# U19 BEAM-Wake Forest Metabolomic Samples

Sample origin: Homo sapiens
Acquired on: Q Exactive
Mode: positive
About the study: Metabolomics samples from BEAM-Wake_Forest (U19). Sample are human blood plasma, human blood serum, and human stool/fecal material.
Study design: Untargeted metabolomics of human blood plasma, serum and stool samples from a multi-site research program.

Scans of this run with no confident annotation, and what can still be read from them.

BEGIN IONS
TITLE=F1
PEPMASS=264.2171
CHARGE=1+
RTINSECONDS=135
71.0495 14 C4H7O+
73.0651 26 C4H9O+
93.0700 15 C7H9+
95.0856 9 C7H11+
97.0649 11 C6H9O+
99.0805 10 C6H11O+
122.0715 31
137.1329 9 C10H17+
165.1276 13 C11H17O+
183.1384 100 C11H19O2+
184.1417 13
201.1491 68 C11H21O3+
202.1525 10
219.1591 9 C11H23O4+
END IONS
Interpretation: C13H30NO4+; most likely C13H26O4 as [M+NH4]+. No structure assigned. Estimated probability 0.73.

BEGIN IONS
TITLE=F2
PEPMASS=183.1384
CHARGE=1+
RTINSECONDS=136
71.0495 16 C4H7O+
73.0651 13 C4H9O+
81.0701 15 C6H9+
93.0700 17 C7H9+
95.0856 15 C7H11+
97.0649 41 C6H9O+
99.0441 17 C5H7O2+
99.0805 31 C6H11O+
113.9639 100
123.0807 17 C8H11O+
125.0600 20 C7H9O2+
131.9746 18
141.9589 26
165.0912 12
END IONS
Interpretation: The ion is C11H19O2+. A better scan would help confirm this. Estimated probability 0.96.

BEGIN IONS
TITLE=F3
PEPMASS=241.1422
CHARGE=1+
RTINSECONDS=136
95.0492 7 C6H7O+
95.0856 3 C7H11+
99.0441 7 C5H7O2+
113.1075 4
114.0916 8
123.0806 9 C8H11O+
131.1183 3
137.0965 5 C9H13O+
149.0963 5 C10H13O+
156.1133 6
165.0912 6
205.1225 4
207.1382 6
241.1411 100 precursor
END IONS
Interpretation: C11H22NaO4+; most likely C11H22O4 as [M+Na]+. No structure assigned. Another ion of the same compound would help confirm this. Estimated probability 0.71.

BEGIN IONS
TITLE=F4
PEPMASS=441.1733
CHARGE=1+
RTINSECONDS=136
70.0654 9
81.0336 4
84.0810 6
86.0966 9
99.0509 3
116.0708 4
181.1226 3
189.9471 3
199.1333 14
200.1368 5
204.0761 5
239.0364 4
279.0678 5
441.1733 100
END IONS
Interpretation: By mass alone: 116.0708 C5H10NO2+, 86.0966 C5H12N+, 84.0810 C5H10N+, 81.0336 C5H5O+, 70.0654 C4H8N+. Possible markers: 86.0966 (leucine or isoleucine immonium), 84.0810 (lysine or pipecolate immonium), 70.0654 (proline immonium). No formula scored well. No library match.

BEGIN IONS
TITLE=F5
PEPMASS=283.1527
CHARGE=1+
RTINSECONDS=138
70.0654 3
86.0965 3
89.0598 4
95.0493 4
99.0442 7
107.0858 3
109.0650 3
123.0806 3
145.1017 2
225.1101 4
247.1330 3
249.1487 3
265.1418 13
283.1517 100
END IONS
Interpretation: Losses from the precursor: H2O to 265.1418, 2 H2O to 247.1330. By mass alone: 145.1017 C11H13+, 123.0806 C8H11O+, 109.0650 C7H9O+, 107.0858 C8H11+, 99.0442 C5H7O2+, 95.0493 C6H7O+, 89.0598 C4H9O2+, 86.0965 C5H12N+, 70.0654 C4H8N+. Possible markers: 89.0598 (polyethylene glycol unit), 86.0965 (leucine or isoleucine immonium), 70.0654 (proline immonium). No formula scored well. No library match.

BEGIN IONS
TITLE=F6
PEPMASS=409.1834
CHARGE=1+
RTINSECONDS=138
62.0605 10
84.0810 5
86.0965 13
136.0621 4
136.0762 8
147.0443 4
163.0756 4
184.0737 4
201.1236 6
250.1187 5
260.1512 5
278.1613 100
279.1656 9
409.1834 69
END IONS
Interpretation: By mass alone: 136.0762 C8H10NO+, 86.0965 C5H12N+, 84.0810 C5H10N+, 62.0605 C2H8NO+. No formula scored well. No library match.

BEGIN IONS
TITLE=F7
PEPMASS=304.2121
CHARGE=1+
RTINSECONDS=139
95.0492 12 C6H7O+
99.0441 33 C5H7O2+
101.0599 34 C5H9O2+
143.1071 17 C8H15O2+
144.0812 12
149.0964 41 C10H13O+
159.0918 26
189.1279 16 C13H17O+
207.1384 100 C13H19O2+
223.1331 12 C13H19O3+
225.1487 30 C13H21O3+
243.1593 27 C13H23O4+
251.1280 12
287.1388 14
END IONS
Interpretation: C15H30NO5+; most likely C15H26O5 as [M+NH4]+. No structure assigned. A better scan would help confirm this. Estimated probability 0.75.

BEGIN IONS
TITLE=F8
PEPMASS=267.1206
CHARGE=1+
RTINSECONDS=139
59.0496 7 C3H7O+
81.0701 4 C6H9+
95.0491 4 C6H7O+
99.0441 6 C5H7O2+
101.0599 4 C5H9O2+
107.0857 4 C8H11+
109.0649 5 C7H9O+
123.0807 7 C8H11O+
149.0963 5 C10H13O+
167.1069 5 C10H15O2+
191.1070 6 C12H15O2+
209.1176 12 C12H17O3+
249.1486 7
267.1204 100 precursor
END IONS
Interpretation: C12H20NaO5+; most likely C12H20O5 as [M+Na]+. No structure assigned. Estimated probability 0.84.
